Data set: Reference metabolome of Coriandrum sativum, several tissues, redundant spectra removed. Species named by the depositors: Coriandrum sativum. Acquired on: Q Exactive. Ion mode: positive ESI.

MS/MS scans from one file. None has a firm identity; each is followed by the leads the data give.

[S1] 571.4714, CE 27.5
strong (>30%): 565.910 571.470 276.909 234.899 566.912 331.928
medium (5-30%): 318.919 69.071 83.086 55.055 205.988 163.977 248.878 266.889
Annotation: Small ions: 83.086 C6H11+, 69.071 C5H9+.

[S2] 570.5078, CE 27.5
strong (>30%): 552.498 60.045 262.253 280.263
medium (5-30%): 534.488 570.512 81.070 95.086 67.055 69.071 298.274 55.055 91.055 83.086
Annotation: Likely formula C34H67NO5 ([M+H]+, ion C34H68NO5+). Estimated probability 0.98.
Fragment ions: 55.055 C4H7+; 60.045 C2H6NO+; 67.055 C5H7+; 69.071 C5H9+; 81.070 C6H9+; 83.086 C6H11+; 91.055 C7H7+; 95.086 C7H11+; 262.253 C18H32N+; 280.263 C18H34NO+; 298.274 C18H36NO2+; 534.488 C34H64NO3+ (2 H2O lost); 552.498 C34H66NO4+ (H2O lost); 570.512 C34H68NO5+ precursor

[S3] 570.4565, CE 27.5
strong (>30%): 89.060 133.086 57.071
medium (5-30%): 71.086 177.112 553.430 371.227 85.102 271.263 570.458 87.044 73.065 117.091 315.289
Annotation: [M+NH4]+ of C29H60O9; a weak lead is CCCCCCCCCCCCCOCCOCCOCCOCCOCCOCCOCCOCCO or something close to it. Class: Organooxygen compounds. Estimated probability 0.52.
Fragment ions: 57.071 C4H9+; 71.086 C5H11+; 73.065 C4H9O+; 85.102 C6H13+; 87.044 C4H7O2+; 89.060 C4H9O2+; 117.091 C6H13O2+; 133.086 C6H13O3+; 177.112 C8H17O4+; 271.263 C17H35O2+; 371.227 C16H35O9+ (C13H29N lost); 553.430 C29H61O9+ (NH3 lost); 570.458 C29H64NO9+ precursor
Structure candidates for C29H60O9 [M+NH4]+, most likely first: CCCCCCCCCCCCCOCCOCCOCCOCCOCCOCCOCCOCCO: 0.41; CC(C)CCCCCCCCCCOCCOCCOCCOCCOCCOCCOCCOCCO: 0.10; something else: 0.49

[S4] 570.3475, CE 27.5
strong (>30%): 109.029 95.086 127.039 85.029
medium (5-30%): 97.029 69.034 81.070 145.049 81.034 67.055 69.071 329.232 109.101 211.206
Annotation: [M+NH4]+ of C26H48O12; a weak lead is CCCCCCCCCCCCCC(=O)OCC1OC(OC2OC(CO)C(O)C(O)C2O)C(O)C(O)C1O or something close to it. Estimated probability 0.52.
Fragment ions: 67.055 C5H7+; 69.034 C4H5O+; 69.071 C5H9+; 81.034 C5H5O+; 81.070 C6H9+; 85.029 C4H5O2+; 95.086 C7H11+; 97.029 C5H5O2+; 109.029 C6H5O2+; 109.101 C8H13+; 127.039 C6H7O3+; 145.049 C6H9O4+; 211.206 C14H27O+; 329.232 C18H33O5+

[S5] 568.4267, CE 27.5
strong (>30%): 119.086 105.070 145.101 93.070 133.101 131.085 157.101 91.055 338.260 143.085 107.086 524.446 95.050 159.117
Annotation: Small ions: 159.117 C12H15+, 157.101 C12H13+, 145.101 C11H13+, 143.085 C11H11+, 133.101 C10H13+, 131.085 C10H11+, 119.086 C9H11+, 107.086 C8H11+, 105.070 C8H9+, 95.050 C6H7O+, 93.070 C7H9+, 91.055 C7H7+. Commonly read as 91.055 (benzyl or tropylium), though other structures fit. Tentative formulas, best first: C36H59NO2P+ 0.15.

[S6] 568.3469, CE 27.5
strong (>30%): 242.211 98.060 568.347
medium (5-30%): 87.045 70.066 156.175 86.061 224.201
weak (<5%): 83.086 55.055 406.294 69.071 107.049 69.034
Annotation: Tentative formulas, best first: C30H50NO9+ 0.86. If C30H50NO9+: main product ions: 406.294 C24H40NO4+, 242.211 C14H28NO2+, 224.201 C14H26NO+, 156.175 C10H22N+, 98.060 C5H8NO+, 87.045 C4H7O2+, 86.061 C4H8NO+, 83.086 C6H11+, 70.066 C4H8N+, 55.055 C4H7+.

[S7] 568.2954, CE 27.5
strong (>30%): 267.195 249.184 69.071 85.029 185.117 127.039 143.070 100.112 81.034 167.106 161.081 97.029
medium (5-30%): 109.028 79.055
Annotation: Tentative composition C25H46NO13+. Estimated probability 0.59.
Fragment ions: 69.071 C5H9+; 79.055 C6H7+; 81.034 C5H5O+; 85.029 C4H5O2+; 97.029 C5H5O2+; 100.112 C6H14N+; 109.028 C6H5O2+; 127.039 C6H7O3+; 143.070 C7H11O3+; 161.081 C7H13O4+; 167.106 C10H15O2+; 185.117 C10H17O3+; 249.184 C16H25O2+; 267.195 C16H27O3+

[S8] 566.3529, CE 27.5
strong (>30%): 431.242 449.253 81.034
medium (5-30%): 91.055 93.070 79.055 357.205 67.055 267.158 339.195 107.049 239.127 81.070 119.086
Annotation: Small ions: 119.086 C9H11+, 107.049 C7H7O+, 93.070 C7H9+, 91.055 C7H7+, 81.070 C6H9+, 81.034 C5H5O+, 79.055 C6H7+, 67.055 C5H7+. Commonly read as 91.055 (benzyl or tropylium), though other structures fit.

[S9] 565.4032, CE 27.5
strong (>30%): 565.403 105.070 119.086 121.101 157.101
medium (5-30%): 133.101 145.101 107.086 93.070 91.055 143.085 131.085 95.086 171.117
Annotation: [M+H]+ of C40H52O2; a weak lead is CC(C#CC1=C(C)CC(O)CC1(C)C)=CC=CC(C)=CC=CC=C(C)C=CC=C(C)C#CC1C(C)=CC(O)CC1(C)C or something close to it. Class: Prenol lipids. Estimated probability 0.51.
Fragment ions: 91.055 C7H7+; 93.070 C7H9+; 95.086 C7H11+; 105.070 C8H9+; 107.086 C8H11+; 119.086 C9H11+; 121.101 C9H13+; 131.085 C10H11+; 133.101 C10H13+; 143.085 C11H11+; 145.101 C11H13+; 157.101 C12H13+; 171.117 C13H15+; 565.403 C40H53O2+ precursor
Structure candidates, most likely first: violaxanthin, CC(C=CC=C(C)C=CC12OC1(C)CC(O)CC2(C)C)=CC=CC=C(C)C=CC=C(C)C=CC12OC1(C)CC(O)CC2(C)C as [M+H-2H2O]+: 0.05; CC(C#CC1=C(C)CC(O)CC1(C)C)=CC=CC(C)=CC=CC=C(C)C=CC=C(C)C#CC1C(C)=CC(O)CC1(C)C as [M+H]+: 0.05; something else: 0.90

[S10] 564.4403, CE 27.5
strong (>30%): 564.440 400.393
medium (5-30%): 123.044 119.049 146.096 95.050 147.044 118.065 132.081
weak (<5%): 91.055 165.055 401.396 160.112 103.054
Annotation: Tentative formulas, best first: C37H58NO3+ 0.88. If C37H58NO3+: fragment formulas: 400.393 C28H50N+, 165.055 C9H9O3+, 147.044 C9H7O2+, 146.096 C10H12N+, 132.081 C9H10N+, 123.044 C7H7O2+, 119.049 C8H7O+, 118.065 C8H8N+, 95.050 C6H7O+, 91.055 C7H7+.

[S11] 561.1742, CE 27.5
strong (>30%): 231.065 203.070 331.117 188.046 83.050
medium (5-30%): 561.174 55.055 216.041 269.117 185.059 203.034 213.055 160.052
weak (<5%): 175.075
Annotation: Tentative composition C31H29O10+. Estimated probability 0.61.
Fragment ions: 55.055 C4H7+; 83.050 C5H7O+; 175.075 C11H11O2+; 185.059 C12H9O2+; 188.046 C11H8O3+•; 203.034 C11H7O4+; 203.070 C12H11O3+; 213.055 C13H9O3+; 216.041 C12H8O4+•; 231.065 C13H11O4+; 269.117 C17H17O3+; 331.117 C18H19O6+; 561.174 C31H29O10+ precursor

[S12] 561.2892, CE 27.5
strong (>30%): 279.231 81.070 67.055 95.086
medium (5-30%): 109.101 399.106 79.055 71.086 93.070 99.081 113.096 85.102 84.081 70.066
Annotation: Small ions: 113.096 C7H13O+, 109.101 C8H13+, 99.081 C6H11O+, 95.086 C7H11+, 93.070 C7H9+, 85.102 C6H13+, 84.081 C5H10N+, 81.070 C6H9+, 79.055 C6H7+, 71.086 C5H11+, 70.066 C4H8N+, 67.055 C5H7+.

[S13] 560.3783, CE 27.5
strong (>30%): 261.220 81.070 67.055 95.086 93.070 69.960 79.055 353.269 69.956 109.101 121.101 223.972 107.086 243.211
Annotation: Small ions: 121.101 C9H13+, 109.101 C8H13+, 107.086 C8H11+, 95.086 C7H11+, 93.070 C7H9+, 81.070 C6H9+, 79.055 C6H7+, 67.055 C5H7+.

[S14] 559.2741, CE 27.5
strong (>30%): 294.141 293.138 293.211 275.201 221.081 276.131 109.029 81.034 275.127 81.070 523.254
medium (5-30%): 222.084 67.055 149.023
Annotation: Tentative composition C27H43O12+. Estimated probability 0.83.
Fragment ions: 67.055 C5H7+; 81.034 C5H5O+; 81.070 C6H9+; 109.029 C6H5O2+; 149.023 C8H5O3+; 221.081 C12H13O4+; 275.127 C16H19O4+; 275.201 C18H27O2+; 293.138 C16H21O5+; 293.211 C18H29O3+; 294.141 C23H18+•; 523.254 C27H39O10+ (2 H2O lost)

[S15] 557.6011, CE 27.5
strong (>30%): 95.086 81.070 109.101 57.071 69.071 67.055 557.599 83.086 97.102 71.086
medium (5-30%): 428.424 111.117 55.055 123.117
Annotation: Tentative composition C40H77+. Estimated probability 0.87.
Fragment ions: 55.055 C4H7+; 57.071 C4H9+; 67.055 C5H7+; 69.071 C5H9+; 71.086 C5H11+; 81.070 C6H9+; 83.086 C6H11+; 95.086 C7H11+; 97.102 C7H13+; 109.101 C8H13+; 111.117 C8H15+; 123.117 C9H15+; 557.599 C40H77+ precursor
